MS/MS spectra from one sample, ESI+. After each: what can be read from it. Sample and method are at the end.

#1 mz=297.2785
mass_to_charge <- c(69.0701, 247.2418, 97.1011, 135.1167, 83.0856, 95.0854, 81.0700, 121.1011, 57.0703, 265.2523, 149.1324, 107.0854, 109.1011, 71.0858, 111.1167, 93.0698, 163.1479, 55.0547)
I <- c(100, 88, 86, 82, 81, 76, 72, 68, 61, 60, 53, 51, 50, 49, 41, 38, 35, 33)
assignment <- c("C5H9+", "C18H31+", "C7H13+", NA, "C6H11+", "C7H11+", "C6H9+", NA, "C4H9+", "C18H33O+", NA, "C8H11+", "C8H13+", "C5H11+", "C8H15+", "C7H9+", "C12H19+", "C4H7+")
A weak lead: FA 18:1 methyl ester, C19H36O2, [M+H]+. (p = 0.65). Retention time: 8.0 min.

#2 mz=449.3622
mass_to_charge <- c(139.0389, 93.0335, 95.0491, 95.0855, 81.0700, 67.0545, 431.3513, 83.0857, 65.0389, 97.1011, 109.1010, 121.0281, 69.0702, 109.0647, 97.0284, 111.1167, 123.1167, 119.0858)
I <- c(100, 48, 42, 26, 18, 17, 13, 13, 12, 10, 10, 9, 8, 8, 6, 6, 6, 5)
assignment <- c("C7H7O3+", "C6H5O+", "C6H7O+", "C7H11+", "C6H9+", "C5H7+", "C28H47O3+", "C6H11+", "C5H5+", "C7H13+", "C8H13+", "C7H5O2+", "C5H9+", "C7H9O+", "C5H5O2+", "C8H15+", NA, "C9H11+")
Tentative composition C28H49O4+. (p = 0.75). Retention time: 8.4 min.

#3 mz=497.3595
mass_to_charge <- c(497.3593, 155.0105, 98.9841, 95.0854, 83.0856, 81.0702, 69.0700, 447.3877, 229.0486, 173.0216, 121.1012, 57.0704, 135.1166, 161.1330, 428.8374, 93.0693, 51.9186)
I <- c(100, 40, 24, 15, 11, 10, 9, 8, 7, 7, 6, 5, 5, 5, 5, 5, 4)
assignment <- c("precursor", "C3H8O5P+", "H4O4P+", "C7H11+", "C6H11+", "C6H9+", "C5H9+", NA, NA, "C3H10O6P+", NA, "C4H9+", NA, "C12H17+", NA, "C7H9+", NA)
Tentative composition C25H54O7P+. (p = 0.67). Retention time: 8.1 min.
Structure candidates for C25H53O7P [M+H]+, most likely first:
  CCCCCCCCCCCCCCCCCCCCC(O)COCC(O)COP(=O)(O)O (in silico) 0.11
  CCCCCCCCCCCCCCCCCCCCC(O)COP(=O)(O)OCC(O)CO (in silico) 0.03
  none of these 0.86

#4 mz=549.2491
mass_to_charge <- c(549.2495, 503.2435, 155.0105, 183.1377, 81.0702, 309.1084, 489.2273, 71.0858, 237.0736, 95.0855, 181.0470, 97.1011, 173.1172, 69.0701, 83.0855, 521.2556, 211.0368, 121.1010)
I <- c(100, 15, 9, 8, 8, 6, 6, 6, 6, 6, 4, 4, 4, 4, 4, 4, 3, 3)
assignment <- c("precursor", "C32H31N4O2+", NA, "C11H19O2+", "C6H9+", NA, "C31H29N4O2+", "C5H11+", "C10H11N3O4+•", "C7H11+", NA, "C7H13+", "C9H17O3+", "C5H9+", "C6H11+", "C32H33N4O3+", NA, NA)
C33H33N4O4+; most likely C33H32N4O4 as [M+H]+. No structure assigned. This scan alone may not settle the call. (p = 0.84). Retention time: 8.4 min.
Structure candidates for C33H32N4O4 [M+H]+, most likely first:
  C=Cc1c(C)c2cc3nc4c5c6nc(cc7[nH]c(cc1[nH]2)c(C)c7CC)C(C)=C6C(=O)OC5(O)C(=O)CCC4C3C 0.29
  C=CC1=C(C)c2cc3[nH]c(c4c5[nH]c(cc6nc(cc1n2)C(C)=C6CC)c(C)c5C(=O)OC4=O)C(CCC=O)C3C (in silico) 0.03
  none of these 0.68

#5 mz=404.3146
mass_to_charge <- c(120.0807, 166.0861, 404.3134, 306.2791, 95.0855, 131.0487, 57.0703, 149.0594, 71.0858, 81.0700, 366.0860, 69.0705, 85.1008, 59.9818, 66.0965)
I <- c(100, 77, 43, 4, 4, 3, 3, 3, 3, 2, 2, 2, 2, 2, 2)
assignment <- c("C8H10N+", "C9H12NO2+", "precursor", "C20H36NO+", NA, NA, NA, NA, NA, NA, NA, NA, NA, NA, NA)
[M+H]+ of C25H41NO3; probably Phe-C16:0, CCCCCCCCCCCCCCCC(=O)NC(Cc1ccccc1)C(=O)O or a near isomer. (p = 0.83). Retention time: 8.2 min.
Structure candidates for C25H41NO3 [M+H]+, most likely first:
  Phe-C16:0, CCCCCCCCCCCCCCCC(=O)NC(Cc1ccccc1)C(=O)O 0.83
  none of these 0.17

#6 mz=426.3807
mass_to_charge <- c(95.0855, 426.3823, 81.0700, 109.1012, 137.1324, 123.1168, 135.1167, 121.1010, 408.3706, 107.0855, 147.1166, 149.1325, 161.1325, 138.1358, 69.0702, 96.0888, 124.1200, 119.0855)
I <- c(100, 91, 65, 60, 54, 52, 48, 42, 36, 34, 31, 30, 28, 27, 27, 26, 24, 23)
Tentative composition C30H49O+. What was isolated is the M+1 isotope of that ion. (p = 0.80). Retention time: 7.8 min.

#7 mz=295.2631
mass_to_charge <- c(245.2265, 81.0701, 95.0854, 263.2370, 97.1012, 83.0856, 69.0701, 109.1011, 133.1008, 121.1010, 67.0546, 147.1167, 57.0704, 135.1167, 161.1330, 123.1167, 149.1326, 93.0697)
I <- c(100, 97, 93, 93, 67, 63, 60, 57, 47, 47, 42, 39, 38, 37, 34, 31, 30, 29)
assignment <- c("C18H29+", "C6H9+", "C7H11+", "C18H31O+", "C7H13+", "C6H11+", "C5H9+", "C8H13+", NA, NA, "C5H7+", NA, "C4H9+", NA, "C12H17+", NA, NA, "C7H9+")
A weak lead: FA 18:1;O methyl ester, C19H36O3, [M+H-H2O]+. (p = 0.66). Retention time: 8.3 min.

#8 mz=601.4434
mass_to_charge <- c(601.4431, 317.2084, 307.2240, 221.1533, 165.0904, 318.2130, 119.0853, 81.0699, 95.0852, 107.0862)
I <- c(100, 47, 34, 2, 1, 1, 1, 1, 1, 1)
assignment <- c("precursor", "C18H30NaO3+", "C17H32NaO3+", "C14H21O2+", NA, NA, NA, NA, NA, NA)
Tentative composition C35H62NaO6+. Retention time: 8.5 min.

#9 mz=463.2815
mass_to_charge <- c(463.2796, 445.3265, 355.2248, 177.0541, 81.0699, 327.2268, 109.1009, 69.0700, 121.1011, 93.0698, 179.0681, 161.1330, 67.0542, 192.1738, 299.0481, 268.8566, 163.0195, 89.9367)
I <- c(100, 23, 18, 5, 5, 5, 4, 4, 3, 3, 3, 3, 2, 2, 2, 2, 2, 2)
assignment <- c("precursor", NA, "C21H32NaO3+", "C10H9O3+", "C6H9+", NA, "C8H13+", "C5H9+", NA, "C7H9+", "C8H12NaO3+", "C12H17+", "C5H7+", NA, NA, NA, NA, NA)
Tentative composition C28H40NaO4+. This scan alone may not settle the call. (p = 0.69). Retention time: 8.4 min.
Structure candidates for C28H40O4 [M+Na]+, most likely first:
  Jiangxienone, CC(C)C(C)C=CC(C)C1CCC2C(=CC(=O)OC3(C)CCC=CC3=O)C(=O)CCC21C 0.16
  CCCCCC=CCC1OC1C=CC(CC=CCCCC(=O)OC)OCc1ccccc1 0.03
  none of these 0.81

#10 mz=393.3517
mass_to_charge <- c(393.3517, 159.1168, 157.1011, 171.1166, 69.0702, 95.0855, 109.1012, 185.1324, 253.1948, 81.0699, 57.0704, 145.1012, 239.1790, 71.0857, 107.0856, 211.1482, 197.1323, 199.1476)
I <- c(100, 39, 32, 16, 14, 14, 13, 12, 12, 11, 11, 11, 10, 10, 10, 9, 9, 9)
assignment <- c("precursor", "C12H15+", "C12H13+", "C13H15+", "C5H9+", "C7H11+", "C8H13+", "C14H17+", "C19H25+", "C6H9+", "C4H9+", "C11H13+", "C18H23+", "C5H11+", "C8H11+", "C16H19+", "C15H17+", "C15H19+")
Tentative composition C29H45+. This scan alone may not settle the call. (p = 0.84). Retention time: 8.0 min.

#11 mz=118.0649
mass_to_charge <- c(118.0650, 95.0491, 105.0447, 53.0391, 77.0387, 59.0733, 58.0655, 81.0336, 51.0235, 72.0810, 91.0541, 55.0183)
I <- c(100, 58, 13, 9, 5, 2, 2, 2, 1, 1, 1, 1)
Tentative composition C8H8N+. Retention time: 8.0 min.

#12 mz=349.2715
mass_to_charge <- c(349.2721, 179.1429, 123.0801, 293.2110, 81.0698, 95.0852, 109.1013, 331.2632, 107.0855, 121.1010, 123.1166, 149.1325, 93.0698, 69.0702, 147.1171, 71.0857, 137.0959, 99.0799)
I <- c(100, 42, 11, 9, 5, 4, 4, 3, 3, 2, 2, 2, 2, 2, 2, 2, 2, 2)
assignment <- c("precursor", "C12H19O+", "C8H11O+", "C18H29O3+", "C6H9+", "C7H11+", "C8H13+", "C22H35O2+", "C8H11+", NA, NA, NA, "C7H9+", "C5H9+", NA, "C5H11+", "C9H13O+", "C6H11O+")
Tentative composition C22H37O3+. (p = 0.77). Retention time: 8.5 min.
Structure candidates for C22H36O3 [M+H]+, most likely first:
  CCCC=Cc1oc(CCCCCCCCCCC(=O)O)c(C)c1C 0.09
  12,15-Epoxy-13,14-dimethyleicosa-10,12,14-trienoic acid, CCCCCc1oc(C=CCCCCCCCCC(=O)O)c(C)c1C 0.07
  none of these 0.84

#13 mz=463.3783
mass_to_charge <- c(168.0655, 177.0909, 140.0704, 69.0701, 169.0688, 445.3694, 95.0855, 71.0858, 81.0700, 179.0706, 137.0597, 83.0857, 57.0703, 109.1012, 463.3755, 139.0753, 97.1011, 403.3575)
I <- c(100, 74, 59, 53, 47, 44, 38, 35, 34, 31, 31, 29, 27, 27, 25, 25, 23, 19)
assignment <- c(NA, "C11H13O2+", NA, "C5H9+", NA, NA, "C7H11+", "C5H11+", "C6H9+", "C10H11O3+", "C8H9O2+", "C6H11+", "C4H9+", "C8H13+", "precursor", "C8H11O2+", "C7H13+", "C27H47O2+")
C29H51O4+; most likely C29H50O4 as [M+H]+. No structure assigned. (p = 0.83). Retention time: 8.5 min.
Structure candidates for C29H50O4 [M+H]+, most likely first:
  CC1=C(C)C(=O)C2(CCC(C)(O)CCCC(C)CCCC(C)CCCC(C)C)OC2(C)C1=O 0.12
  Alpha-Tocospiro A, CC(=O)C1(O)C(C)=C(C)C(=O)C12CCC(C)(CCCC(C)CCCC(C)CCCC(C)C)O2 0.08
  CC1=C(CCC(C)(O)CCCC(C)CCCC(C)CCCC(C)C)C(=O)C2(C)OC2(C)C1=O 0.08
  CC(=O)C12OC(C)(CCCC(C)CCCC(C)CCCC(C)C)CCC1(O)C(=O)C(C)=C2C 0.06
  CC1=C(C)C(=O)C2(CCC(C)(CCCC(C)CCCC(C)CCCC(C)C)O2)C(C)(O)C1=O 0.04
  none of these 0.62

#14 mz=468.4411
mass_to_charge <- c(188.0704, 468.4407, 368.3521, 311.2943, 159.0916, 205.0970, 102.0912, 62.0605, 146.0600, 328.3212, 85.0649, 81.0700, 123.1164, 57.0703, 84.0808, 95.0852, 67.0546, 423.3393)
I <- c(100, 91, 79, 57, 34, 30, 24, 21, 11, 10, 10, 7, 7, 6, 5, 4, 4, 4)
assignment <- c(NA, "precursor", "C23H46NO2+", "C20H39O2+", NA, NA, "C5H12NO+", "C2H8NO+", NA, "C20H42NO2+", "C5H9O+", "C6H9+", NA, "C4H9+", "C5H10N+", "C7H11+", "C5H7+", NA)
C29H58NO3+; most likely C29H57NO3 as [M+H]+. No structure assigned. (p = 0.78). Retention time: 8.1 min.
Structure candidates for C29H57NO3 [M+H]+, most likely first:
  CCCCCCCCCCCCCCCCCC(=O)OCCN1C(C)(C)CC(O)CC1(C)C 0.48
  none of these 0.52

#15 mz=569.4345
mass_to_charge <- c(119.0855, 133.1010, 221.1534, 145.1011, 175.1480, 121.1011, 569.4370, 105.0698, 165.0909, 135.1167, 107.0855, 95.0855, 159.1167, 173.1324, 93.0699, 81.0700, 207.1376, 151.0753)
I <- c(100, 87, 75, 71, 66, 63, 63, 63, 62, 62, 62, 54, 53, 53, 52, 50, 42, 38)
assignment <- c("C9H11+", NA, "C14H21O2+", "C11H13+", "C13H19+", NA, "precursor", "C8H9+", "C10H13O2+", NA, "C8H11+", "C7H11+", "C12H15+", "C13H17+", "C7H9+", "C6H9+", "C13H19O2+", "C9H11O2+")
[M+H]+ of C40H56O2; probably Zeaxanthin, CC(C=CC=C(C)C=CC1=C(C)CC(O)CC1(C)C)=CC=CC=C(C)C=CC=C(C)C=CC1=C(C)CC(O)CC1(C)C or a near isomer. Class: Prenol lipids. (p = 0.77). Retention time: 8.2 min.
Structure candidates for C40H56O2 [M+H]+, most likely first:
  Zeaxanthin, CC(C=CC=C(C)C=CC1=C(C)CC(O)CC1(C)C)=CC=CC=C(C)C=CC=C(C)C=CC1=C(C)CC(O)CC1(C)C 0.42
  Isozeaxanthin, CC(C=CC=C(C)C=CC1=C(C)C(O)CCC1(C)C)=CC=CC=C(C)C=CC=C(C)C=CC1=C(C)C(O)CCC1(C)C 0.03
  none of these 0.55

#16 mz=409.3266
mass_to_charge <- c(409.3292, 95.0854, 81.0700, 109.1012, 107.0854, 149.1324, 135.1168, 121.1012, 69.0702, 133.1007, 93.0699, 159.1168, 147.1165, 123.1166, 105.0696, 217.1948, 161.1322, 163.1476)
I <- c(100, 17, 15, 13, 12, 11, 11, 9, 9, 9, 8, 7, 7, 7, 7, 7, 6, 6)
Small ions: 163.1476 C12H19+, 161.1322 C12H17+, 159.1168 C12H15+, 109.1012 C8H13+, 107.0854 C8H11+, 105.0696 C8H9+, 95.0854 C7H11+, 93.0699 C7H9+, 81.0700 C6H9+, 69.0702 C5H9+. Candidate ion formulas, none certain: C20H45N2O6+ (score 0.15, explains 100%). Retention time: 8.3 min.

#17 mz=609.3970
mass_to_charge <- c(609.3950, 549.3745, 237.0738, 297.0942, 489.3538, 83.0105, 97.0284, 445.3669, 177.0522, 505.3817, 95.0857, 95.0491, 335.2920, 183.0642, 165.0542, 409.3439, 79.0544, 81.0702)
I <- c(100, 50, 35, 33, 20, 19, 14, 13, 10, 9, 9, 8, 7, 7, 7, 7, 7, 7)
assignment <- c("precursor", "C30H54NaO7+", "C10H14NaO5+", "C12H18NaO7+", "C28H50NaO5+", "C2H4NaO2+", "C5H5O2+", "C29H49O3+", "C8H10NaO3+", NA, "C7H11+", "C6H7O+", "C20H40NaO2+", "C9H11O4+", "C9H9O3+", "C27H46NaO+", "C6H7+", "C6H9+")
Tentative composition C32H58NaO9+. (p = 0.76). Retention time: 8.4 min.

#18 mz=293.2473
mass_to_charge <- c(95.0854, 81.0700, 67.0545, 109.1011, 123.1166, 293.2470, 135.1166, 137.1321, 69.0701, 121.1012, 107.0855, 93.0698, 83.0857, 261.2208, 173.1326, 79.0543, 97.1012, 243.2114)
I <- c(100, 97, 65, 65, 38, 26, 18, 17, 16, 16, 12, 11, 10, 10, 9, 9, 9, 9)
assignment <- c("C7H11+", "C6H9+", "C5H7+", "C8H13+", NA, "precursor", NA, "C10H17+", "C5H9+", NA, "C8H11+", "C7H9+", "C6H11+", "C18H29O+", NA, "C6H7+", "C7H13+", "C18H27+")
A weak lead: FA 18:3 methyl ester, C19H32O2, [M+H]+. (p = 0.59). Retention time: 8.5 min.

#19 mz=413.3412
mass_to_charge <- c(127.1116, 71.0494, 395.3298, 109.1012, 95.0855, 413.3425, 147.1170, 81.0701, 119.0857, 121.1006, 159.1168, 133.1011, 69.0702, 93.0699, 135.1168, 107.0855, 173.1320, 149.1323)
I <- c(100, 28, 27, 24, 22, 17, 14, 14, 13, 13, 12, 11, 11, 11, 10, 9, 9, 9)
assignment <- c("C8H15O+", "C4H7O+", "C28H43O+", "C8H13+", "C7H11+", "precursor", NA, "C6H9+", "C9H11+", NA, "C12H15+", NA, "C5H9+", "C7H9+", NA, "C8H11+", "C13H17+", NA)
Ion formula C28H45O2+; adduct and structure open. This scan alone may not settle the call. (p = 0.96). Retention time: 8.3 min.

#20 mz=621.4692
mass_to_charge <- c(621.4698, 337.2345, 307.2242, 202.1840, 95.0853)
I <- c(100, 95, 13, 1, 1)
assignment <- c("precursor", "C18H34NaO4+", "C17H32NaO3+", NA, NA)
Tentative composition C35H66NaO7+. Retention time: 8.0 min.

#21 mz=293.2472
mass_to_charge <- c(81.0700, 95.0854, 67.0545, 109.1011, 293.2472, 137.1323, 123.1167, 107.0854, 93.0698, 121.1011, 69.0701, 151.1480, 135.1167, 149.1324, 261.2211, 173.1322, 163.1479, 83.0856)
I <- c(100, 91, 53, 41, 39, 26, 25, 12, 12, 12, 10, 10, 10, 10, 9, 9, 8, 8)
assignment <- c("C6H9+", "C7H11+", "C5H7+", "C8H13+", "precursor", "C10H17+", NA, "C8H11+", "C7H9+", NA, "C5H9+", "C11H19+", NA, NA, "C18H29O+", NA, "C12H19+", "C6H11+")
A weak lead: FA 18:3 methyl ester, C19H32O2, [M+H]+. (p = 0.59). Retention time: 7.9 min.

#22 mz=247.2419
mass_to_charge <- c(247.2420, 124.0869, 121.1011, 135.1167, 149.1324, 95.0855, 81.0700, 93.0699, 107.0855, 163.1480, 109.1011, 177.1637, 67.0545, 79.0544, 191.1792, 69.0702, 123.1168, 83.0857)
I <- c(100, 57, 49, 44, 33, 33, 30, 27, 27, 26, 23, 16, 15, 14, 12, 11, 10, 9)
assignment <- c("precursor", NA, NA, NA, NA, "C7H11+", "C6H9+", "C7H9+", "C8H11+", "C12H19+", "C8H13+", "C13H21+", "C5H7+", "C6H7+", "C14H23+", "C5H9+", NA, "C6H11+")
Ion formula C18H31+; adduct and structure open. (p = 1.00). Retention time: 8.4 min.

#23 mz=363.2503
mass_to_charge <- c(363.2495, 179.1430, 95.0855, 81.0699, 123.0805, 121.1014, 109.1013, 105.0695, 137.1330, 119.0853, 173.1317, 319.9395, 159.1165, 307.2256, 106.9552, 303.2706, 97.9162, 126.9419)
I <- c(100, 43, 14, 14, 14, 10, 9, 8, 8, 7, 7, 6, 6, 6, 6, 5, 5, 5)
assignment <- c("precursor", "C12H19O+", "C7H11+", "C6H9+", "C8H11O+", NA, "C8H13+", "C8H9+", "C10H17+", "C9H11+", "C13H17+", NA, "C12H15+", "C19H31O3+", NA, NA, NA, NA)
Tentative composition C20H36NaO4+. This ion alone may not settle the call. (p = 0.88). Retention time: 8.2 min.

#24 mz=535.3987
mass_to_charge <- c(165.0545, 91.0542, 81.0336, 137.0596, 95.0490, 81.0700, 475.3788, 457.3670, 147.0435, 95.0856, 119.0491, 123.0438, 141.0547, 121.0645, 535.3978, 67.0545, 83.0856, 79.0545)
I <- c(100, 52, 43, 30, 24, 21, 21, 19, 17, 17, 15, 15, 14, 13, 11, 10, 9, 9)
assignment <- c("C9H9O3+", "C7H7+", "C5H5O+", "C8H9O2+", "C6H7O+", "C6H9+", "C30H51O4+", "C30H49O3+", "C9H7O2+", "C7H11+", "C8H7O+", "C7H7O2+", "C7H9O3+", "C8H9O+", "precursor", "C5H7+", "C6H11+", "C6H7+")
Tentative composition C32H55O6+. (p = 0.80). Retention time: 8.5 min.

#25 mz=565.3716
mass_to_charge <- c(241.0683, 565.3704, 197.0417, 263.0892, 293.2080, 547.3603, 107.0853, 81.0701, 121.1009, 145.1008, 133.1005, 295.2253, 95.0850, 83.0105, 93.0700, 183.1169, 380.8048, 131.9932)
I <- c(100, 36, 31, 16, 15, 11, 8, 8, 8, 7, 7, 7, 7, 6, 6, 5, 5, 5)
assignment <- c("C9H14NaO6+", "precursor", "C7H10NaO5+", "C12H16NaO5+", "C16H30NaO3+", "C30H52NaO7+", "C8H11+", "C6H9+", NA, "C11H13+", NA, NA, "C7H11+", "C2H4NaO2+", "C7H9+", "C14H15+", NA, NA)
C30H54NaO8+; most likely C30H54O8 as [M+Na]+. No structure assigned. This scan alone may not settle the call. (p = 0.76). Retention time: 8.0 min.

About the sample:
Source given for the study: environmental samples
Acquired on: Q Exactive
Preparation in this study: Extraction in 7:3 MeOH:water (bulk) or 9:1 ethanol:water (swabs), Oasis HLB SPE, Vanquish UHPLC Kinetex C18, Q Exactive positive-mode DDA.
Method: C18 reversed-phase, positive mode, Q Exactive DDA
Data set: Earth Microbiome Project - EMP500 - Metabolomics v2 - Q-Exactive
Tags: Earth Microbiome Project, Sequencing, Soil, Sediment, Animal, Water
